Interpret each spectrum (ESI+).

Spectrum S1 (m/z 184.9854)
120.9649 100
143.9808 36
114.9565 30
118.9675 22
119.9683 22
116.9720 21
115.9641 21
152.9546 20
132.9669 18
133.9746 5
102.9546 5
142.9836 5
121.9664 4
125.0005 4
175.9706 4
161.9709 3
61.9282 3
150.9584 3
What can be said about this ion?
Likely inorganic or metal-containing ion. (p = 0.80). It comes off at 9.7 min.

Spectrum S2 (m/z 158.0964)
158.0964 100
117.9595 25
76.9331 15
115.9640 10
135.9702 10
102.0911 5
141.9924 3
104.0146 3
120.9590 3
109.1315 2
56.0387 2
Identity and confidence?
Likely inorganic or metal-containing ion. (p = 0.80). It comes off at 9.7 min.

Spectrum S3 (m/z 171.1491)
171.1493 100 precursor
89.0710 97 C3H9N2O+ (loss of C6H10)
72.0446 80 C3H6NO+ (loss of C6H13N)
116.9721 28
83.0859 24 C6H11+ (loss of C3H8N2O)
120.9654 6
72.9377 6
143.1771 5
55.0548 5 C4H7+
Annotation?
[M+H]+ of C9H18N2O; best candidate, uncertain: 3-Cyclohexyl-1,1-dimethylurea, CN(C)C(=O)NC1CCCCC1. (p = 0.58). It comes off at 9.9 min.
Chance of each structure for C9H18N2O [M+H]+: 3-Cyclohexyl-1,1-dimethylurea, CN(C)C(=O)NC1CCCCC1: 0.58 | not listed: 0.42

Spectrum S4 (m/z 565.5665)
282.2785 100 C18H36NO+
310.3093 100 C20H40NO+
309.3259 29 C20H41N2+
281.2945 29 C18H37N2+
299.3054 25 C18H39N2O+
327.3365 24 C20H43N2O+
311.3143 9
283.2821 7
565.5689 7 precursor
Which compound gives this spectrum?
Likely N-[2-(hexadecanoylamino)ethyl]octadecanamide, CCCCCCCCCCCCCCCCCC(=O)NCCNC(=O)CCCCCCCCCCCCCCC or a close isomer (C36H72N2O2, [M+H]+). Class: Fatty Acyls. (p = 0.73). It comes off at 9.9 min.
Chance of each structure for C36H72N2O2 [M+H]+: N-[2-(hexadecanoylamino)ethyl]octadecanamide, CCCCCCCCCCCCCCCCCC(=O)NCCNC(=O)CCCCCCCCCCCCCCC: 0.73 | not listed: 0.27

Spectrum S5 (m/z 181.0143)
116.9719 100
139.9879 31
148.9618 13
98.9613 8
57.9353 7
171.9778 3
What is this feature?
Likely inorganic or metal-containing ion. (p = 0.80). It comes off at 10.0 min.

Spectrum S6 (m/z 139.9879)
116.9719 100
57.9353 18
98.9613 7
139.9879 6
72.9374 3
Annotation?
Likely inorganic or metal-containing ion. (p = 0.80). It comes off at 10.0 min.

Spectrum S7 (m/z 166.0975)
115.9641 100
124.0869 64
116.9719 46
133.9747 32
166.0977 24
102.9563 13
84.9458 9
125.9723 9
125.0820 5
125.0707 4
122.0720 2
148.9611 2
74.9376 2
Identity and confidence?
The ion is C8H12N3O+. A better scan would help confirm this. Much of the strong signal is not assigned to this ion. It comes off at 10.0 min.

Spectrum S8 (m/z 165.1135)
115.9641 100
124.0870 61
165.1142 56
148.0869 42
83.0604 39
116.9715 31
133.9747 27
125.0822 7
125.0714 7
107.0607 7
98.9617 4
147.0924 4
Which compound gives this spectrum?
Ion formula probably C8H13N4+. It comes off at 10.1 min.

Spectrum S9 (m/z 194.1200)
194.1168 100 precursor
135.0440 71 C8H7O2+ (loss of C3H9N)
58.0656 23 C3H8N+
176.0820 7
148.9762 6
152.1178 6
111.9852 6
Best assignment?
Ion C11H16NO2+, likely [M+H]+ of C11H15NO2; structure open. (p = 0.85). It comes off at 10.1 min.
Chance of each structure for C11H15NO2 [M+H]+: Butyl 4-aminobenzoate, CCCCOC(=O)c1ccc(N)cc1: 0.35 | pentyl pyridine-4-carboxylate, CCCCCOC(=O)c1ccncc1: 0.04 | not listed: 0.61

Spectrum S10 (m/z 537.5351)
282.2784 100 C18H36NO+
299.3058 34 C18H39N2O+
281.2936 27
283.2842 6
Best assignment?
[M+H]+ of C34H68N2O2; a weak lead is N-[2-(hexadecanoylamino)ethyl]hexadecanamide, CCCCCCCCCCCCCCCC(=O)NCCNC(=O)CCCCCCCCCCCCCCC or something close to it. Class: Fatty Acyls. (p = 0.68). It comes off at 10.1 min.
Chance of each structure for C34H68N2O2 [M+H]+: N-[2-(hexadecanoylamino)ethyl]hexadecanamide, CCCCCCCCCCCCCCCC(=O)NCCNC(=O)CCCCCCCCCCCCCCC: 0.68 | not listed: 0.32

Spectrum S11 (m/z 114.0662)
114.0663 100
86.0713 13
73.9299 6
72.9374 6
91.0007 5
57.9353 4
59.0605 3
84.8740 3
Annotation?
[M+H]+ of C4H7N3O; best candidate, uncertain: Creatinine, CN1CC(=O)NC1=N. It comes off at 10.2 min.

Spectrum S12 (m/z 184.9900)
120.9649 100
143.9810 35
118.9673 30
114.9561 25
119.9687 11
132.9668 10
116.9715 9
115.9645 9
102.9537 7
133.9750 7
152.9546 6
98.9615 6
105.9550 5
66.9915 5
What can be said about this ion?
Likely inorganic or metal-containing ion. (p = 0.80). It comes off at 10.2 min.

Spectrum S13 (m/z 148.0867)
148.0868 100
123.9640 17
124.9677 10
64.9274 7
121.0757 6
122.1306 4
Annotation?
Ion formula probably C8H10N3+. A better scan would help confirm this. It comes off at 10.2 min.

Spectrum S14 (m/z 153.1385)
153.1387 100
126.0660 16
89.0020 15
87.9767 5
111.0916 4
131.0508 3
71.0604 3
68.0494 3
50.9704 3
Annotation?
The ion is C9H17N2+. This ion alone may not settle the call. It comes off at 10.2 min.

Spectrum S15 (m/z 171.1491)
89.0710 100 C3H9N2O+ (loss of C6H10)
171.1494 75 precursor
72.0447 68 C3H6NO+ (loss of C6H13N)
83.0861 10 C6H11+ (loss of C3H8N2O)
116.9723 10
What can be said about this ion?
Ion C9H19N2O+, likely [M+H]+ of C9H18N2O; structure open. (p = 0.90). It comes off at 10.4 min.
Chance of each structure for C9H18N2O [M+H]+: 3-Cyclohexyl-1,1-dimethylurea, CN(C)C(=O)NC1CCCCC1: 0.19 | not listed: 0.81

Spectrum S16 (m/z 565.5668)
282.2794 100 C18H36NO+
310.3094 73 C20H40NO+
281.2950 31 C18H37N2+
299.3044 21 C18H39N2O+
327.3362 10 C20H43N2O+
309.3271 8 C20H41N2+
317.6732 7
190.0469 5
66.9189 5
Best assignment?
Likely N-[2-(hexadecanoylamino)ethyl]octadecanamide, CCCCCCCCCCCCCCCCCC(=O)NCCNC(=O)CCCCCCCCCCCCCCC or a close isomer (C36H72N2O2, [M+H]+). Class: Fatty Acyls. (p = 0.73). It comes off at 10.4 min.
Chance of each structure for C36H72N2O2 [M+H]+: N-[2-(hexadecanoylamino)ethyl]octadecanamide, CCCCCCCCCCCCCCCCCC(=O)NCCNC(=O)CCCCCCCCCCCCCCC: 0.73 | not listed: 0.27

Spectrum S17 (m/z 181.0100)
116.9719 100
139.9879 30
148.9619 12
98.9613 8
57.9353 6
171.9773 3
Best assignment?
Likely inorganic or metal-containing ion. (p = 0.80). It comes off at 10.5 min.

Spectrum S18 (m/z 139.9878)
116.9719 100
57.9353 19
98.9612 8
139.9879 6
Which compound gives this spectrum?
Likely inorganic or metal-containing ion. (p = 0.80). It comes off at 10.5 min.

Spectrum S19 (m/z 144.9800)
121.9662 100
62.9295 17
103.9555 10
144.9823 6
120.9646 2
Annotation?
Likely inorganic or metal-containing ion. A better scan would help confirm this. (p = 0.78). It comes off at 10.5 min.

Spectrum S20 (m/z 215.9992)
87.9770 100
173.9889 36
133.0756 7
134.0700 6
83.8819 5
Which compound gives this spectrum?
Precursor loses C2H2O to 173.9889. It comes off at 10.6 min.

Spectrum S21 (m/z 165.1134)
115.9641 100
165.1137 88 precursor
124.0870 65 C6H10N3+ (loss of C2H3N)
83.0605 56 C4H7N2+ (loss of C4H6N2)
148.0869 56 C8H10N3+ (loss of NH3)
116.9719 24
133.9747 21
107.0603 19 C6H7N2+ (loss of C2H6N2)
125.0821 15 C5H9N4+ (loss of C3H4)
123.0917 12 C7H11N2+ (loss of CH2N2)
125.0707 7
74.9380 4
84.9455 4
117.9970 4
59.0608 3
Annotation?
Ion formula probably C8H13N4+. (p = 0.88). It comes off at 10.6 min.

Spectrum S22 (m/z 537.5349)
282.2785 100 C18H36NO+
281.2945 26 C18H37N2+
299.3050 22 C18H39N2O+
423.2020 3
467.0723 3
442.3062 3
312.8558 3
249.1540 3
184.1103 3
281.2669 3
193.9064 3
Best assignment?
Likely N-[2-(hexadecanoylamino)ethyl]hexadecanamide, CCCCCCCCCCCCCCCC(=O)NCCNC(=O)CCCCCCCCCCCCCCC or a close isomer (C34H68N2O2, [M+H]+). Class: Fatty Acyls. (p = 0.72). It comes off at 10.6 min.
Chance of each structure for C34H68N2O2 [M+H]+: N-[2-(hexadecanoylamino)ethyl]hexadecanamide, CCCCCCCCCCCCCCCC(=O)NCCNC(=O)CCCCCCCCCCCCCCC: 0.72 | 2-hexyl-N-[2-(2-hexyldecanoylamino)ethyl]decanamide, CCCCCCCCC(CCCCCC)C(=O)NCCNC(=O)C(CCCCCC)CCCCCCCC: 0.04 | not listed: 0.24

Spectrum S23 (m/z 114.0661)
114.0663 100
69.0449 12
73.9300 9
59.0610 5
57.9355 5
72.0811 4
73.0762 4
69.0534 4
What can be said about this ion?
The ion is C4H8N3O+. A better scan would help confirm this. It comes off at 10.7 min.

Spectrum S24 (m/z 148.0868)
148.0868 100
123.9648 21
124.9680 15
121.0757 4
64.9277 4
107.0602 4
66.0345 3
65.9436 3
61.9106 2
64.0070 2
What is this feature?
Ion formula probably C8H10N3+. It comes off at 10.7 min.

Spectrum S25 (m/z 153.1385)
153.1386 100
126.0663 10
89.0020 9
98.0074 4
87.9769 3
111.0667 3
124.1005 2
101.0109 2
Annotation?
Ion formula probably C9H17N2+. A better scan would help confirm this. It comes off at 10.7 min.

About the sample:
Instrument: Q Exactive
Sample: run type: blank
Study: ABX 3D Mouse Plates 22-28
Accession: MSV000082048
